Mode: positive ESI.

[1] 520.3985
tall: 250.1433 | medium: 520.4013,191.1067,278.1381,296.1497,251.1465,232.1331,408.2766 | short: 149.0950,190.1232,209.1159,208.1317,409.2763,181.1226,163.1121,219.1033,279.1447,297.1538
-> Tentative formulas, best first: C31H54NO5+, score 0.65. Under C31H54NO5+: main product ions: 408.2766 C23H38NO5+, 296.1497 C15H22NO5+, 278.1381 C15H20NO4+, 250.1433 C14H20NO3+, 232.1331 C14H18NO2+, 209.1159 C12H17O3+, 208.1317 C12H18NO2+, 191.1067 C12H15O2+, 190.1232 C12H16NO+, 181.1226 C11H17O2+, 163.1121 C11H15O+, 149.0950 C10H13O+. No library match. tR 611 s.

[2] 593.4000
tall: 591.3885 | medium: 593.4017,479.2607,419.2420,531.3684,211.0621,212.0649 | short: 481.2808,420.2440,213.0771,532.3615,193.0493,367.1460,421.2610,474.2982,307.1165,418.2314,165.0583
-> Ion formula C32H58NaO8+; adduct and structure open. A better scan would help confirm this. tR 615 s.

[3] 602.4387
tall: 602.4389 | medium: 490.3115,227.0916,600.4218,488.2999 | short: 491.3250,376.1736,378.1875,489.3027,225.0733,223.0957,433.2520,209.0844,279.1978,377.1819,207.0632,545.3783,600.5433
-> Tentative formulas, best first: C36H60NO6+, score 0.32. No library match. tR 620 s.

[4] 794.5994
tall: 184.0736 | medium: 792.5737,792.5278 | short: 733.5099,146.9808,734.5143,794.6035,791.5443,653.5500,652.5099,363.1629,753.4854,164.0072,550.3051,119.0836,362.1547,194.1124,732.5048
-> Likely formula C46H84NO7P ([M+H]+, ion C46H85NO7P+). A better scan would help confirm this. Estimated probability 0.78. tR 625 s.

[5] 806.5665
tall: 184.0730 [C5H15NO4P+] | medium: 806.5611 [C46H81NO8P+ (precursor)],146.9808,623.4962,749.5006,747.4913 [C43H72O8P+ (loss of C3H9N)],311.1125,624.5140,625.5161,803.5439,804.5364,185.0801 [C9H13O4+] | short: 447.2903,804.5986,86.0963 [C5H12N+],749.5554,125.0046,214.8260
-> Likely formula C46H80NO8P ([M+H]+, ion C46H81NO8P+). Class: Glycerophospholipids. Estimated probability 0.82. tR 626 s.

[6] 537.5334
tall: 282.2795 [C18H36NO+] | medium: 281.2952 [C18H37N2+],283.2858,299.3044 [C18H39N2O+] | short: 228.9844,214.1857,310.3115 [C20H40NO+],309.1328,221.2132,492.3615,256.2660,237.1192,163.0689,270.2728,251.1632,267.1274,311.2956 [C20H39O2+],283.1613
-> [M+H]+ of C34H68N2O2; a weak lead is N-[2-(hexadecanoylamino)ethyl]hexadecanamide, CCCCCCCCCCCCCCCC(=O)NCCNC(=O)CCCCCCCCCCCCCCC or something close to it. Class: Fatty Acyls. Estimated probability 0.64. tR 629 s.
Possible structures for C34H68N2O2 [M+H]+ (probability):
N-[2-(hexadecanoylamino)ethyl]hexadecanamide, CCCCCCCCCCCCCCCC(=O)NCCNC(=O)CCCCCCCCCCCCCCC, p=0.64
not listed, p=0.36

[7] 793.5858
tall: 184.0740 | medium: 790.5583,733.5157 [C43H74O7P+ (loss of C2H8N2)] | short: 732.5132,791.4876,789.5819,538.3763,540.3710,146.9857,185.1041 [C5H18N2O3P+],731.4914,791.5497,380.2430,426.2451,85.1024 [C6H13+],710.5169,296.1178,323.1467
-> Tentatively the lipid SM 40:6;O3 (C45H81N2O7P, [M+H]+). Estimated probability 0.65. tR 631 s.

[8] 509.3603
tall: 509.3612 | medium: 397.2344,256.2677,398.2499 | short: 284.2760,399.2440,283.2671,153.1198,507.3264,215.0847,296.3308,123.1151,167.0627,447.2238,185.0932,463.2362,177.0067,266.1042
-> Best ion formula, uncertain: C31H50NaO4+. Another ion of the same compound would help confirm this. tR 638 s.

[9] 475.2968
tall: 251.0455 [C12H12O4P+],307.1080 [C16H20O4P+ (loss of C12H24)] | medium: 363.1726 [C20H28O4P+ (loss of C8H16)],252.0493,364.1744,308.1157 | short: 175.0182,147.1280,269.0573
-> Likely formula C28H43O4P ([M+H]+, ion C28H44O4P+). Class: Organic phosphoric acids and derivatives. Estimated probability 0.88. tR 638 s.
Possible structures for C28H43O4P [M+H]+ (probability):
bis(2,4-ditert-butylphenyl) hydrogen phosphate, CC(C)(C)c1ccc(OP(=O)(O)Oc2ccc(C(C)(C)C)cc2C(C)(C)C)c(C(C)(C)C)c1, p=0.30
bis(2,6-ditert-butylphenyl) hydrogen phosphate, CC(C)(C)c1cccc(C(C)(C)C)c1OP(=O)(O)Oc1c(C(C)(C)C)cccc1C(C)(C)C, p=0.07
CC(C)(C)CC(C)(C)c1ccc(OP(=O)(O)Oc2ccc(C(C)(C)CC(C)(C)C)cc2)cc1, p=0.04
bis(3,5-ditert-butylphenyl) hydrogen phosphate, CC(C)(C)c1cc(OP(=O)(O)Oc2cc(C(C)(C)C)cc(C(C)(C)C)c2)cc(C(C)(C)C)c1, p=0.03
not listed, p=0.56

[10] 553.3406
tall: 497.2787 [C28H43NaO4P+ (loss of C4H8)] | medium: 498.2774,441.2163 [C24H35NaO4P+ (loss of C8H16)] | short: 499.2873,442.2172,550.6185,309.1147,551.6418
-> Likely formula C32H51O4P ([M+Na]+, ion C32H51NaO4P+). Another ion of the same compound would help confirm this. Estimated probability 0.79. tR 639 s.

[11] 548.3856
tall: 363.1710 [C20H28O4P+ (loss of C12H27N)] | medium: 307.1071 [C16H20O4P+],419.2339 [C24H36O4P+ (loss of C8H19N)],251.0474,475.3002 [C28H44O4P+ (loss of C4H11N)],364.1738 | short: 420.2399,476.3052,308.1129,135.0824,177.0869
-> Likely formula C32H51O4P ([M+NH4]+, ion C32H55NO4P+). Estimated probability 0.82. tR 639 s.
Possible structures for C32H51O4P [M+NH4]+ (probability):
CCCCOP(=O)(Oc1ccc(C(C)(C)C)cc1C(C)(C)C)Oc1ccc(C(C)(C)C)cc1C(C)(C)C (in silico), p=0.13
not listed, p=0.87

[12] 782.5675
tall: 184.0731 [C5H15NO4P+] | medium: 782.5657 [C44H81NO8P+ (precursor)],723.4909 [C41H72O8P+ (loss of C3H9N)],146.9813,705.5385 [C39H78O8P+ (loss of C5H3N)],599.4987,706.5499 [C42H77NO5P+ (loss of C2H4O3)],780.5509 | short: 357.0618,724.4892 [C40H71NO8P+ (loss of C4H10)],600.5049,593.4139 [C31H62O8P+ (loss of C13H19N)],577.5193 [C37H69O4+],721.4733,707.5460,578.5084,164.9883,522.3443
-> Likely the lipid PC 36:4 (C44H80NO8P, [M+H]+). Estimated probability 0.75. tR 646 s.

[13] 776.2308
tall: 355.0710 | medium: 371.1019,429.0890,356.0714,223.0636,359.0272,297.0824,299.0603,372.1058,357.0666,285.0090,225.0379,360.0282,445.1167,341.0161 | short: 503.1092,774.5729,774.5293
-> Reads as siloxane background ion. Estimated probability 0.95. tR 646 s.

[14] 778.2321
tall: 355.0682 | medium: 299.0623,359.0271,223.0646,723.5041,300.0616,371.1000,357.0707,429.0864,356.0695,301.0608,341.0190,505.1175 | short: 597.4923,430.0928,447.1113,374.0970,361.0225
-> Reads as siloxane background ion. Estimated probability 0.95. tR 649 s.

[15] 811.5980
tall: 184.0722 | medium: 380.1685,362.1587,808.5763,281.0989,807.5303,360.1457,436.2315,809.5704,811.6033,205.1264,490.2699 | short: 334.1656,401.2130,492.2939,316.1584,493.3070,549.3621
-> Best ion formula, uncertain: C46H85NO8P+. The selected precursor is its M+1 isotope peak. tR 650 s.

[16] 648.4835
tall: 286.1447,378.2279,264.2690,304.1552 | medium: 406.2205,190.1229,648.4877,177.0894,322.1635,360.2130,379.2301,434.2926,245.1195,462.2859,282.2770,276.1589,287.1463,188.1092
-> Tentative formulas, best first: C38H66NO7+, score 0.61. The first would be C38H65NO7 as [M+H]+. Under C38H66NO7+: main product ions: 462.2859 C26H40NO6+, 434.2926 C25H40NO5+, 406.2205 C22H32NO6+, 378.2279 C21H32NO5+, 322.1635 C17H24NO5+, 304.1552 C17H22NO4+, 286.1447 C17H20NO3+, 282.2770 C18H36NO+, 276.1589 C16H22NO3+, 264.2690 C18H34N+, 190.1229 C12H16NO+, 177.0894 C11H13O2+. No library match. tR 659 s.

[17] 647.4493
tall: 647.4504 [C36H64NaO8+ (precursor)] | medium: 229.0695,211.0594 [C10H11O5+],535.3185 [C28H48NaO8+ (loss of C8H16)],286.1429,193.0493 [C10H9O4+],304.1551,587.4265 [C34H60NaO6+ (loss of C2H4O2)] | short: 149.0589 [C9H9O2+],536.3409,475.2988 [C26H44NaO6+ (loss of C10H20O2)],406.2242,378.2231,245.1195,264.2645,588.4373,490.3500,423.1955 [C20H32NaO8+]
-> Likely formula C36H64O8 ([M+Na]+, ion C36H64NaO8+). A better scan would help confirm this. Estimated probability 0.76. tR 666 s.

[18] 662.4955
tall: 662.4937 [C37H69NNaO7+ (precursor)] | medium: 550.3684 [C29H53NNaO7+ (loss of C8H16)] | short: 249.1931,420.3110,277.1880,279.1978,438.2558,336.1711,659.4417,109.0988,337.1609,224.0571,222.0829,429.3025,295.1956,291.1924,551.3812,241.1058
-> Likely formula C37H69NO7 ([M+Na]+, ion C37H69NNaO7+). Another ion of the same compound would help confirm this. Estimated probability 0.77. tR 668 s.

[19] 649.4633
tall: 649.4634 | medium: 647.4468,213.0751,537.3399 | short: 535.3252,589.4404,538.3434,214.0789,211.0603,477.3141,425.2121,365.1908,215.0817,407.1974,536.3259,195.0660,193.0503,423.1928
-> Neutral losses: C2H4O2 to 589.4404. Tentative formulas, best first: C36H66NaO8+, score 0.17. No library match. tR 672 s.

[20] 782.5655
tall: 184.0731 | medium: 146.9816 [C2H5NaO4P+],782.5658 [C42H82NNaO8P+ (precursor)],599.5029,723.4979 [C39H73NaO8P+ (loss of C3H9N)],577.5178,597.4789,600.5027 | short: 724.4785,578.5211,721.4763,725.5093 [C39H75NaO8P+ (loss of C3H7N)],780.5534,184.1169,647.4514,722.4855,441.2332,123.0427
-> Best ion formula, uncertain: C42H82NNaO8P+. Class: Glycerophospholipids. Estimated probability 0.90. tR 677 s.

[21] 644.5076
tall: 211.0601 [C10H11O5+],213.0758 [C10H13O5+] | medium: 535.3216,193.0530,587.4288,212.0636,195.0639 [C10H11O4+],165.0549 [C9H9O3+] | short: 229.0694 [C10H13O6+],121.0651 [C8H9O+],475.3051,214.0796,183.0673,149.0618,423.2012,231.0865 [C10H15O6+],391.2872,177.0585
-> Best ion formula, uncertain: C36H70NO8+. A better scan would help confirm this. Estimated probability 0.70. tR 678 s.

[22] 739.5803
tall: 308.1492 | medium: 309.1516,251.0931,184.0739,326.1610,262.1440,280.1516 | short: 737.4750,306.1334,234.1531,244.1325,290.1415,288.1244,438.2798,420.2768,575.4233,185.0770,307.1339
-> Tentative formulas, best first: C42H79N2O8+, score 0.12. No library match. tR 683 s.

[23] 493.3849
tall: 381.2597 [C20H38NaO5+ (loss of C8H16)],493.3831 [C28H54NaO5+ (precursor)] | medium: 269.1358,382.2643 | short: 270.1425
-> Likely formula C28H54O5 ([M+Na]+, ion C28H54NaO5+). Estimated probability 0.83. tR 686 s.
Possible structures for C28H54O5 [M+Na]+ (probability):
2-ethylhexyl 6-[6-(2-ethylhexoxy)-6-oxohexoxy]hexanoate, CCCCC(CC)COC(=O)CCCCCOCCCCCC(=O)OCC(CC)CCCC, p=0.21
CCCCC(CC)COC(=O)CC(OCC(CC)CCCC)C(=O)OCC(CC)CCCC (in silico), p=0.03
not listed, p=0.76

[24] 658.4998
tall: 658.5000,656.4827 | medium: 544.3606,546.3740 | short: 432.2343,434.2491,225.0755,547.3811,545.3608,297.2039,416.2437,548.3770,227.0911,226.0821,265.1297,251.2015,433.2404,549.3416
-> Tentative formulas, best first: C40H68NO6+, score 0.16. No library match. tR 686 s.

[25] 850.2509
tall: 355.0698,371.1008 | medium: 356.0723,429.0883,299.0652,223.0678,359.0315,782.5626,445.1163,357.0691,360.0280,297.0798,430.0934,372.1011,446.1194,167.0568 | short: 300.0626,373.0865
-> Reads as siloxane background ion. Estimated probability 0.95. tR 689 s.

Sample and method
Sample origin: Homo sapiens
Mass spectrometer: maXis
Preparation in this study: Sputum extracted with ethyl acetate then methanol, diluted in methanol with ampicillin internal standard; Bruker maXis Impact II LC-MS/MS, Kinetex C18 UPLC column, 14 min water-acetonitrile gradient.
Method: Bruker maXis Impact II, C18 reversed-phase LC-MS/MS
Extract: ethyl acetate and methanol
Material: sputum
Clinical group: cystic fibrosis
Title: Longitudinal CF Sputum Samples
